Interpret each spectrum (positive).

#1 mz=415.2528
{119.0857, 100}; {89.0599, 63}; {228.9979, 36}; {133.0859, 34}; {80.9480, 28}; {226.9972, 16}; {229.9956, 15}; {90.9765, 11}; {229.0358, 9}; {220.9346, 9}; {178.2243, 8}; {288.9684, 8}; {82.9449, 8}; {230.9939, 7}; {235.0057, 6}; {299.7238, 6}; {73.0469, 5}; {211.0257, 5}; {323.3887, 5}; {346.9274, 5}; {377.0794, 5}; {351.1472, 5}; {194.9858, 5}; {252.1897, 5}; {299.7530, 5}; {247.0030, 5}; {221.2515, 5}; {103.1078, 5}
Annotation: Likely Nonaethylene glycol, OCCOCCOCCOCCOCCOCCOCCOCCOCCO (C18H38O10, [M+H]+). A better scan would help confirm this. Energy setting: 30.
Assigned peaks: m/z 89.0599 C4H9O2+; m/z 119.0857 C9H11+; m/z 133.0859 C6H13O3+
Structure candidates for C18H38O10 [M+H]+, most likely first: Nonaethylene glycol, OCCOCCOCCOCCOCCOCCOCCOCCOCCO: 78%; none of these: 22%

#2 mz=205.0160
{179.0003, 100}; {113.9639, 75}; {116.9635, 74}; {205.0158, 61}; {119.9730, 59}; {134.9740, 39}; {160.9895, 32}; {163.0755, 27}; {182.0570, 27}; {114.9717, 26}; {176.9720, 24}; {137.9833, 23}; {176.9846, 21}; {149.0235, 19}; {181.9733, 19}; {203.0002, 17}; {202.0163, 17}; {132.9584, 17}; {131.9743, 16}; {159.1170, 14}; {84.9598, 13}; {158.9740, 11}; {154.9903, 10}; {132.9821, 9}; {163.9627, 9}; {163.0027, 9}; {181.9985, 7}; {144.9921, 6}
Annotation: Probably not a sample metabolite as such: iron adduct ion, FeC6H13O4+. Energy setting: 20.

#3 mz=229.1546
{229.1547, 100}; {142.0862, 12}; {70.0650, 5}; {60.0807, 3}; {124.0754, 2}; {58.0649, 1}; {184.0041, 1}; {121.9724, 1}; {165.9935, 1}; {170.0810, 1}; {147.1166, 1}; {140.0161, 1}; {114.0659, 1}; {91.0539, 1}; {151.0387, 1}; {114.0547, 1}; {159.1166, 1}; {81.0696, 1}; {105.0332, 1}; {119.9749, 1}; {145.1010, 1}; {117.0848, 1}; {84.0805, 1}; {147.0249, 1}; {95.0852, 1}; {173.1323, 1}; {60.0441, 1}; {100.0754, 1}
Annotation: [M]+ of C11H21N2O3; best candidate, uncertain: Tmap, CC(C(=O)N1CCCC1C(=O)[O-])[N+](C)(C)C. Likely class: Carboxylic acids and derivatives. Energy setting: 25.
Assigned peaks: m/z 58.0649 C3H8N+; m/z 60.0441 C2H6NO+; m/z 60.0807 C3H10N+; m/z 70.0650 C4H8N+; m/z 81.0696 C6H9+; m/z 84.0805 C5H10N+; m/z 91.0539 C7H7+; m/z 95.0852 C7H11+; m/z 100.0754 C5H10NO+; m/z 105.0332 C7H5O+; m/z 114.0547 C5H8NO2+; m/z 124.0754 C7H10NO+; m/z 142.0862 C7H12NO2+ (loss of C4H9NO); m/z 170.0810 C8H12NO3+ (loss of C3H9N); m/z 229.1547 precursor
Structure candidates for C11H20N2O3 [M]+, most likely first: Tmap, CC(C(=O)N1CCCC1C(=O)[O-])[N+](C)(C)C: 66%; none of these: 34%

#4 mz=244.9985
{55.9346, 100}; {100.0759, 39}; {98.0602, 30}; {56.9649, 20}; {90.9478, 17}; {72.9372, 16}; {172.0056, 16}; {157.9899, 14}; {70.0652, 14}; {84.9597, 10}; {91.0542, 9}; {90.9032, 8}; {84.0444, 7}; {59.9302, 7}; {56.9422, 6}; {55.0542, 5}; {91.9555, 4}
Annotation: Probably not a sample metabolite as such: iron adduct ion, FeC7H11NO5+. Energy setting: 80.

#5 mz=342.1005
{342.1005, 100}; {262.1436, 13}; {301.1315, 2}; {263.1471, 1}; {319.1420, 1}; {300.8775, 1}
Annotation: Candidate ion formulas, none certain: C15H20NO6S+ 0.10. Losses from the precursor: SO3 to 262.1436. Energy setting: 10.

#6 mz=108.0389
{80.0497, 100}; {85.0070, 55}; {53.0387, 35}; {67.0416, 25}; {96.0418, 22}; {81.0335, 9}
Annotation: Unknown. Energy setting: 10.

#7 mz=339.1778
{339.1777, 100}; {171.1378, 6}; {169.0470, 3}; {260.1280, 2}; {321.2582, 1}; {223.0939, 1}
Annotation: Likely formula C16H28O6 ([M+Na]+, ion C16H28NaO6+). Likely class: Fatty Acyls. Energy setting: 20.
Assigned peaks: m/z 169.0470 C6H10NaO4+; m/z 171.1378 C10H19O2+; m/z 223.0939 C10H16NaO4+; m/z 339.1777 precursor
Structure candidates for C16H28O6 [M+Na]+, most likely first: 6-[4-(2,2-dimethylbutanoyloxy)butoxy]-6-oxohexanoic acid, CCC(C)(C)C(=O)OCCCCOC(=O)CCCCC(=O)O: 16%; 6-(2-octanoyloxyethoxy)-6-oxohexanoic acid, CCCCCCCC(=O)OCCOC(=O)CCCCC(=O)O: 3%; none of these: 81%

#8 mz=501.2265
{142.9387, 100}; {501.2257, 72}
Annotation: Tentative composition C25H42O4PS2+. Energy setting: 10.

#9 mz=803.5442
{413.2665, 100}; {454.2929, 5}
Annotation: Ion formula C48H76NaO8+; adduct and structure open. Likely class: Steroids and steroid derivatives. Energy setting: 30.
Assigned peaks: m/z 413.2665 C24H38NaO4+

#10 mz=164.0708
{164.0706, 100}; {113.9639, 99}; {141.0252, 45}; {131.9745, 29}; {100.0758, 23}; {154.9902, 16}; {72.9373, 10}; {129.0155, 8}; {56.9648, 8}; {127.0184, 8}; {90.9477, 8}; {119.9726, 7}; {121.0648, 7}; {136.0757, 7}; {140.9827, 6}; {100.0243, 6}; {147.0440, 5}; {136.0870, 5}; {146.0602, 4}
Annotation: Tentative composition C9H10NO2+. A better scan would help confirm this. Energy setting: 20.

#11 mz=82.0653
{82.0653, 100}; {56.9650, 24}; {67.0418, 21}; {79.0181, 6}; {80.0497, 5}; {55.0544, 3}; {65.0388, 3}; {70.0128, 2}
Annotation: Likely formula C5H7N ([M+H]+, ion C5H8N+). Energy setting: 15.

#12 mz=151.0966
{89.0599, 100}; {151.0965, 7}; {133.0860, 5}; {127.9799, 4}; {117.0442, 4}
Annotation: Likely Triethylene glycol, OCCOCCOCCO (C6H14O4, [M+H]+). Likely class: Organooxygen compounds. Energy setting: 15.
Assigned peaks: m/z 89.0599 C4H9O2+ (loss of C2H6O2); m/z 133.0860 C6H13O3+ (loss of H2O); m/z 151.0965 precursor
Structure candidates for C6H14O4 [M+H]+, most likely first: Triethylene glycol, OCCOCCOCCO: 80%; none of these: 20%

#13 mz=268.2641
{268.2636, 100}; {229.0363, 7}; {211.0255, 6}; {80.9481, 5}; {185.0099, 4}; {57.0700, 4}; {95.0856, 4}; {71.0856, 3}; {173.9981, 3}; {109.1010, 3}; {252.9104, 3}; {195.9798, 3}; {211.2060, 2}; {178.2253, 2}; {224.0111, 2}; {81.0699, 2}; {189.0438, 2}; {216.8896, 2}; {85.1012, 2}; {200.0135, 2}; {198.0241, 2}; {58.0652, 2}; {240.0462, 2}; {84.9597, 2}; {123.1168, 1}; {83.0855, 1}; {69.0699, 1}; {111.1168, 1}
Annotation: By mass alone: 123.1168 C9H15+, 111.1168 C8H15+, 109.1010 C8H13+, 95.0856 C7H11+, 85.1012 C6H13+, 83.0855 C6H11+, 81.0699 C6H9+, 71.0856 C5H11+, 69.0699 C5H9+, 58.0652 C3H8N+, 57.0700 C4H9+. Energy setting: 30.

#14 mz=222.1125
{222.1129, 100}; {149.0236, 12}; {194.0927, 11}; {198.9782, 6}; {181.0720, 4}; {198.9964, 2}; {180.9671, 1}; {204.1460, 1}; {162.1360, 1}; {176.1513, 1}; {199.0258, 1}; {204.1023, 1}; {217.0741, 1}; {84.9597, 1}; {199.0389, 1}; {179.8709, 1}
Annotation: Tentative composition C12H16NO3+. Energy setting: 15.

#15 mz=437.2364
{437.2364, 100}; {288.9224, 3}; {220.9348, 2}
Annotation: Tentative composition C18H38NaO10+. This ion alone may not settle the call. Energy setting: 20.

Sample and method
Source given for the study: Homo sapiens
Dataset: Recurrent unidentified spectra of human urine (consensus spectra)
